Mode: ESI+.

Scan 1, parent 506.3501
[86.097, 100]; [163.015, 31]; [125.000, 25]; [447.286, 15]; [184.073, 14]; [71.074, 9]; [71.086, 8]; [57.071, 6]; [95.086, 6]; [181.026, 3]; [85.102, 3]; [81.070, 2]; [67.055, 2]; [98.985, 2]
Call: Low-mass fragments fit 95.086 C7H11+, 86.097 C5H12N+, 71.086 C5H11+. RT 5.0 min.

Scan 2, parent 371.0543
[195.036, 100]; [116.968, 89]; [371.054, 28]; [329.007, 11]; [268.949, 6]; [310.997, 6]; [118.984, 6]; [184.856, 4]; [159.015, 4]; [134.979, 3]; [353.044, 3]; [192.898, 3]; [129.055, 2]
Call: Likely metal adduct ion. RT 5.0 min.

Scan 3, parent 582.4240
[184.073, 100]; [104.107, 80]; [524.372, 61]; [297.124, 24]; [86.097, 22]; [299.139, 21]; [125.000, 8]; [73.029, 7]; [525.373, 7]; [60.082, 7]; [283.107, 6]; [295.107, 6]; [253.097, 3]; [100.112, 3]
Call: Low-mass fragments fit 104.107 C5H14NO+, 86.097 C5H12N+, 73.029 C3H5O2+. Commonly read as 104.107 (choline), though other structures fit. RT 5.1 min.

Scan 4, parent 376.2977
[308.294, 100]; [340.321, 71]; [95.086, 49] [C7H11+]; [81.070, 45] [C6H9+]; [69.071, 40] [C5H9+]; [83.086, 37] [C6H11+]; [109.102, 34] [C8H13+]; [291.269, 31] [C20H35O+]; [97.102, 28] [C7H13+]; [273.258, 21] [C20H33+]; [67.055, 20] [C5H7+]; [123.117, 20] [C9H15+]; [71.086, 17] [C5H11+]; [133.101, 15] [C10H13+]
Call: Best ion formula, uncertain: C22H43KNO+. Another ion of the same compound would help confirm this. RT 5.1 min.

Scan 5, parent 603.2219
[291.111, 100] [C16H16N2NaO2+]; [309.121, 30] [C13H17N4O5+]; [89.060, 28]; [92.024, 27] [C4H2N3+]; [335.099, 23] [C14H15N4O6+]; [92.018, 16]; [603.219, 12] [C33H32N4NaO6+ (precursor)]; [559.229, 9]; [292.115, 7]; [469.537, 7]; [57.070, 6] [C4H9+]; [216.790, 6]; [52.952, 5]
Call: Best ion formula, uncertain: C33H32N4NaO6+. Another ion of the same compound would help confirm this. RT 5.1 min.

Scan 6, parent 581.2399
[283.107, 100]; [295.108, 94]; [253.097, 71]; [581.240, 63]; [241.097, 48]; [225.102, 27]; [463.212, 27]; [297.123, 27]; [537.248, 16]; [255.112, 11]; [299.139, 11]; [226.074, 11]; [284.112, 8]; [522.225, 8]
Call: Best ion formula, uncertain: C33H33N4O6+. RT 5.2 min.

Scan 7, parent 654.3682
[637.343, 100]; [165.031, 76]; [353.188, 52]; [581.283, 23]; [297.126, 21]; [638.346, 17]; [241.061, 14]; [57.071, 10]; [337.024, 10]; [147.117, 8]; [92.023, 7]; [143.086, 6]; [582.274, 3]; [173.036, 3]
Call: Mass differences fit NH3 to 637.343. Low-mass fragments fit 147.117 C11H15+, 143.086 C11H11+. RT 5.2 min.

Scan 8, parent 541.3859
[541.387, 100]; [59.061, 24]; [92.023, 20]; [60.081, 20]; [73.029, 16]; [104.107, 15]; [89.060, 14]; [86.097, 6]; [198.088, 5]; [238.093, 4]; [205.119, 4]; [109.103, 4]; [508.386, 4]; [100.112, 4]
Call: Low-mass fragments fit 104.107 C5H14NO+, 100.112 C6H14N+, 89.060 C4H9O2+, 73.029 C3H5O2+, 60.081 C3H10N+. Commonly read as 104.107 (choline), 89.060 (polyethylene glycol unit), though other structures fit. RT 5.2 min.

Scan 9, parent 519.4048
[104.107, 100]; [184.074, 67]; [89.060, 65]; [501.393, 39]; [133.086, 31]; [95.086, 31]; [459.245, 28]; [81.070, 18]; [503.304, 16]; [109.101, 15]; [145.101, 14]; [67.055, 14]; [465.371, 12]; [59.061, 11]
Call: Low-mass fragments fit 145.101 C11H13+, 133.086 C6H13O3+, 109.101 C8H13+, 104.107 C5H14NO+, 95.086 C7H11+, 89.060 C4H9O2+, 81.070 C6H9+, 67.055 C5H7+. Commonly read as 133.086 (polyethylene glycol unit), 104.107 (choline), 89.060 (polyethylene glycol unit), though other structures fit. RT 5.2 min.

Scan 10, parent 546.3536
[104.107, 100] [C5H14NO+]; [546.353, 62] [C26H54NNaO7P+ (precursor)]; [487.280, 51]; [86.097, 20] [C5H12N+]; [146.982, 20] [C2H5NaO4P+]; [341.305, 9]; [195.036, 5]; [488.283, 5]; [71.086, 3]; [57.071, 3]; [116.968, 2]; [60.082, 2]; [105.111, 2]
Call: Ion C26H54NNaO7P+, likely [M+Na]+ of C26H54NO7P; structure open. RT 5.2 min.

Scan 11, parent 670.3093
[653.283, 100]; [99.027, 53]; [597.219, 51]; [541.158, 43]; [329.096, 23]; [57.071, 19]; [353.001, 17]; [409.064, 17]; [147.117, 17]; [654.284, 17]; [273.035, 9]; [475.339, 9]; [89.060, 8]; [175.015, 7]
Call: Low-mass fragments fit 89.060 C4H9O2+. RT 5.2 min.

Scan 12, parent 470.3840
[271.154, 100]; [121.065, 72] [C8H9O+]; [397.293, 67]; [71.086, 52] [C5H11+]; [89.060, 46]; [165.091, 42] [C10H13O2+]; [470.388, 35] [C27H52NO5+ (precursor)]; [188.071, 34]; [85.102, 29] [C6H13+]; [57.071, 24] [C4H9+]; [133.086, 20]; [95.086, 17] [C7H11+]; [159.092, 10]; [93.070, 8] [C7H9+]
Call: Ion C27H52NO5+, likely [M+NH4]+ of C27H48O5; structure open. This scan alone may not settle the call. RT 5.2 min.

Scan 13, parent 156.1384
[58.066, 100] [C3H8N+]; [98.097, 90] [C6H12N+]; [156.138, 67] [C9H18NO+ (precursor)]; [96.081, 8] [C6H10N+]; [114.952, 5]; [70.066, 5] [C4H8N+]; [97.076, 4]; [81.070, 4]; [99.081, 3]; [99.100, 2]
Call: Tentatively Triacetonamine, CC1(C)CC(=O)CC(C)(C)N1 (C9H17NO, [M+H]+). RT 5.2 min.
Chance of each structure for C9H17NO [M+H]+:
  Triacetonamine, CC1(C)CC(=O)CC(C)(C)N1, p=0.66
  other, p=0.34

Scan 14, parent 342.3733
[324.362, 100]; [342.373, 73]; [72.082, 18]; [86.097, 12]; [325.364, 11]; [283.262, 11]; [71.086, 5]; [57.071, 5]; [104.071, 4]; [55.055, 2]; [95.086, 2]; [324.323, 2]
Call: Ion C22H48NO+, likely [M+H]+ of C22H47NO; structure open. RT 5.2 min.

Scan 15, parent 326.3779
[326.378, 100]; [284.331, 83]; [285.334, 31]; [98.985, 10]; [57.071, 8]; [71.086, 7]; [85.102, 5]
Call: Composition C22H48N+; not identified further. RT 5.2 min.

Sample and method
Sample origin: Homo sapiens
MS platform: Q-Exactive MS
Study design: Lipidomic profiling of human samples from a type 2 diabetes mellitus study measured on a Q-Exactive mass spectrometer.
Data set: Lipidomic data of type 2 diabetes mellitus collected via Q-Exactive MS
